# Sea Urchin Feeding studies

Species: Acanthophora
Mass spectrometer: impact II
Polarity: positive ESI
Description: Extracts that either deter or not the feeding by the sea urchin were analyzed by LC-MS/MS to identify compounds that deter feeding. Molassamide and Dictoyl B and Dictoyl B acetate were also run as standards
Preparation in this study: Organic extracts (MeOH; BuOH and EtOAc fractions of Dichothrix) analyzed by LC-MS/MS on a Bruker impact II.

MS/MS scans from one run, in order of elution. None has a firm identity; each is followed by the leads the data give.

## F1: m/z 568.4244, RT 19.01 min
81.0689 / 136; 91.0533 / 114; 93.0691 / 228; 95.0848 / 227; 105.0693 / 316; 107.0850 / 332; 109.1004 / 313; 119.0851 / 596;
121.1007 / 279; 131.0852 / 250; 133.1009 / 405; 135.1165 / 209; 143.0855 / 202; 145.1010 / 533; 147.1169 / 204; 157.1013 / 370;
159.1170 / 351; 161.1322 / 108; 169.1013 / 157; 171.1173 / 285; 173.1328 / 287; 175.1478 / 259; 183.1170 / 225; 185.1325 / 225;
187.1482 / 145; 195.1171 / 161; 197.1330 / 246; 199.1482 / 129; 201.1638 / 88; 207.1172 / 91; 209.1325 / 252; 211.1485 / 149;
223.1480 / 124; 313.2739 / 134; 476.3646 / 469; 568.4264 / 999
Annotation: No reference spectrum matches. Formula candidates: C38H54N3O+ (96% of fragment height). By mass alone: 159.1170 C12H15+, 157.1013 C12H13+, 145.1010 C11H13+, 133.1009 C10H13+, 119.0851 C9H11+.

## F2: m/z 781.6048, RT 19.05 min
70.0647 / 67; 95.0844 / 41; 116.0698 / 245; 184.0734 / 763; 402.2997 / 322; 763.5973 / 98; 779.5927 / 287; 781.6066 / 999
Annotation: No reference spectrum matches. No confident formula. By mass alone: 116.0698 C5H10NO2+, 70.0647 C4H8N+.

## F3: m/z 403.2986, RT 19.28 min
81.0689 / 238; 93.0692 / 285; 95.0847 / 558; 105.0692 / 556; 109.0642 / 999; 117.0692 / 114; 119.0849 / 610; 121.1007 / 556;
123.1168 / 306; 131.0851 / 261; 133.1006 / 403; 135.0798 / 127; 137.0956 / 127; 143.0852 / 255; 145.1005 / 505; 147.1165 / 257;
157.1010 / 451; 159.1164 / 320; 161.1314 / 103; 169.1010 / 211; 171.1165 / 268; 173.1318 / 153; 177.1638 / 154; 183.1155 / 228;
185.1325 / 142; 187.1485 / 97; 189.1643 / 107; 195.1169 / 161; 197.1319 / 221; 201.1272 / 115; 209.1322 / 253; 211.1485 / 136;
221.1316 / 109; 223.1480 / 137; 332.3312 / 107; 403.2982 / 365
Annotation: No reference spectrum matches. Formula candidates: C29H39O+ (100% of fragment height); C21H43N2O3S+ (100% of fragment height). By mass alone: 145.1005 C11H13+, 121.1007 C9H13+, 119.0849 C9H11+, 105.0692 C8H9+, 95.0847 C7H11+.

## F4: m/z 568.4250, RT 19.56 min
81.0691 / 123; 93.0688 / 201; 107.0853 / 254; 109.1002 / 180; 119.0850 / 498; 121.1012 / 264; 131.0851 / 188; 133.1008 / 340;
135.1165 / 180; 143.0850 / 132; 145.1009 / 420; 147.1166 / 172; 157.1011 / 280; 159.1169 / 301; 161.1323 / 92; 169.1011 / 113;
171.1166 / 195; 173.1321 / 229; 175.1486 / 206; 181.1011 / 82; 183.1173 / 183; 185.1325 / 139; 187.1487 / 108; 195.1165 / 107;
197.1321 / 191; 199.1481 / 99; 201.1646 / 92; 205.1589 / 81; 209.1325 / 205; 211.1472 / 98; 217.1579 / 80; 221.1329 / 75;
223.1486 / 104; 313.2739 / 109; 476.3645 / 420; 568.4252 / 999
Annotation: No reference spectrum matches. Formula candidates: C38H54N3O+ (96% of fragment height). By mass alone: 159.1169 C12H15+, 157.1011 C12H13+, 145.1009 C11H13+, 133.1008 C10H13+, 119.0850 C9H11+.

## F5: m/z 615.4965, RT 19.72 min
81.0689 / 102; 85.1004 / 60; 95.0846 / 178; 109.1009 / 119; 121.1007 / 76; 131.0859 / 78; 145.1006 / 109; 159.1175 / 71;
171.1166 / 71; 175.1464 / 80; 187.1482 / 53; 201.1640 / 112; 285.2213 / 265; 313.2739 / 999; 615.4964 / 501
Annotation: Fragment formulas: 313.2739 C19H37O3+, 285.2213 C20H29O+, 201.1640 C15H21+, 145.1006 C11H13+, 109.1009 C8H13+, 95.0846 C7H11+. Best ion formula, uncertain: C39H67O5+.

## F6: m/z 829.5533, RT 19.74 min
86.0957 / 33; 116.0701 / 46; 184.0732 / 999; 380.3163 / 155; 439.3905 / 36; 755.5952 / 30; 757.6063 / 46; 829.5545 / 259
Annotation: Tentatively the lipid PC 40:9 (C48H78NO8P, [M+H]+). What was isolated is the M+1 isotope of that ion. (p = 0.66)

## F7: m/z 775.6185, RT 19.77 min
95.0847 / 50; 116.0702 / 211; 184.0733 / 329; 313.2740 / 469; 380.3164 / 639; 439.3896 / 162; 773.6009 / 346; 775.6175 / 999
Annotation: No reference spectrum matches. No confident formula. By mass alone: 116.0702 C5H10NO2+, 95.0847 C7H11+.

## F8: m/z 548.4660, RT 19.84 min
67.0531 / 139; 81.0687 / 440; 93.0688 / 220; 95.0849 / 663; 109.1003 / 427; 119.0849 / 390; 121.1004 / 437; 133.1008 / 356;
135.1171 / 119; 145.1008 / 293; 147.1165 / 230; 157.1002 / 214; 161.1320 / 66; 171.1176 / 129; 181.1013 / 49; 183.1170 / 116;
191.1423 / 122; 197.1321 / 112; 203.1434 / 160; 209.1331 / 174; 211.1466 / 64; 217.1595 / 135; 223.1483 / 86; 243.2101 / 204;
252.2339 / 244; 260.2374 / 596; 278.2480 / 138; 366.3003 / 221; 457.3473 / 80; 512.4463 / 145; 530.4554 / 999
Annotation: Tentatively the lipid Cer 34:4;O3 (C34H61NO4, [M+H]+). (p = 0.56)

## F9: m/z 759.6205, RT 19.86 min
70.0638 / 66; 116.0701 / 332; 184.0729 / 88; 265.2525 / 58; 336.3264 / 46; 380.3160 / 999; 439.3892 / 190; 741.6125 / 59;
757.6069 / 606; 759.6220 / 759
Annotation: Possibly a dimer of the ion at 380.3160. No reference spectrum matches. Formula candidates: C46H83N2O6+ (95% of fragment height). By mass alone: 116.0701 C5H10NO2+.

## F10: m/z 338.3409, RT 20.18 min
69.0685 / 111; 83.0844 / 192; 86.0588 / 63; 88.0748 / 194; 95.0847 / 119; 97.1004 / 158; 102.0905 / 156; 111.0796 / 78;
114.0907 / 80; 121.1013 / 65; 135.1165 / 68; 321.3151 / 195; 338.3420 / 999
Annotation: Tentatively the lipid FA 22:1 amide (C22H43NO, [M+H]+). (p = 0.55)

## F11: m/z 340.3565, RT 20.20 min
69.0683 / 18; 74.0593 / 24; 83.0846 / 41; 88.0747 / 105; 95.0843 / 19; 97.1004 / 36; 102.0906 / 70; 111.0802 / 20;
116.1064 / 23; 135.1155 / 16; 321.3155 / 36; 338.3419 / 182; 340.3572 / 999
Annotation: Fragments: 116.1064 C6H14NO+, 102.0906 C5H12NO+, 97.1004 C7H13+, 88.0747 C4H10NO+, 83.0846 C6H11+, 74.0593 C3H8NO+. Ion formula C22H46NO+; adduct and structure open. Class: Fatty Acyls. (p = 1.00)

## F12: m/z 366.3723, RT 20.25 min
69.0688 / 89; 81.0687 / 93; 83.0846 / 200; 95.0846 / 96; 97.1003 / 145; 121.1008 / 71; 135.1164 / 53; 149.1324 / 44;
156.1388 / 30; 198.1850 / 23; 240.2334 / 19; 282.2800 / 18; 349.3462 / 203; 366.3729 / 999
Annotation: Assigned ions: 349.3462 C24H45O+, 83.0846 C6H11+. Ion C24H48NO+, likely [M+H]+ of C24H47NO; structure open. (p = 0.93)

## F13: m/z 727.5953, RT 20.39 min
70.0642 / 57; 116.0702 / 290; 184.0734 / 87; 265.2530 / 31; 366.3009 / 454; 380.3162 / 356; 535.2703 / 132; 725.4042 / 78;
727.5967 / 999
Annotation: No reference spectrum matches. No confident formula. By mass alone: 116.0702 C5H10NO2+, 70.0642 C4H8N+.

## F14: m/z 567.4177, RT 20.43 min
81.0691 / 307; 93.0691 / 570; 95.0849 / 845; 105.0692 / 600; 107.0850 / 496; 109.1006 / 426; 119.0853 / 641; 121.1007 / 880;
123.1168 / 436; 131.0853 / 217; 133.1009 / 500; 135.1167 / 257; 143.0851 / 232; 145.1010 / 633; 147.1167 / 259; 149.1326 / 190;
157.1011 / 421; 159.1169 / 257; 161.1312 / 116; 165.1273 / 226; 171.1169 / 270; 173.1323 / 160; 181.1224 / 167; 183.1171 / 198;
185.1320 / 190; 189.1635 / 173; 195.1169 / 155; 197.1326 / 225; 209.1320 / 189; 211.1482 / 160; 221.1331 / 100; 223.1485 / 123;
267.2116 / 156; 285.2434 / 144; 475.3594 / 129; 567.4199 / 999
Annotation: Fragment formulas: 121.1007 C9H13+, 119.0853 C9H11+, 95.0849 C7H11+. Ion C40H55O2+, likely [M+H]+ of C40H54O2; structure open. Class: Prenol lipids. (p = 0.83).
Chance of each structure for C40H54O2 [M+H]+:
  Diatoxanthin, CC(C#CC1=C(C)CC(O)CC1(C)C)=CC=CC(C)=CC=CC=C(C)C=CC=C(C)C=CC1=C(C)CC(O)CC1(C)C 0.10
  none of these 0.90

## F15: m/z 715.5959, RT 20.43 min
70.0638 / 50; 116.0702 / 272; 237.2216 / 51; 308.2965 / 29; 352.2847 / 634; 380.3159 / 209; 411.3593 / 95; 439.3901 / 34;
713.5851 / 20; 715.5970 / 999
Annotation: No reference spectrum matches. Formula candidates: C44H79N2O5+ (82% of fragment height). By mass alone: 116.0702 C5H10NO2+.

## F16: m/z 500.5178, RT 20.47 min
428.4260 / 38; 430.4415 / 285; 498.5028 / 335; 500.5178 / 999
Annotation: Fragment formulas: 430.4415 C30H56N+, 428.4260 C30H54N+. Best ion formula, uncertain: C35H66N+.
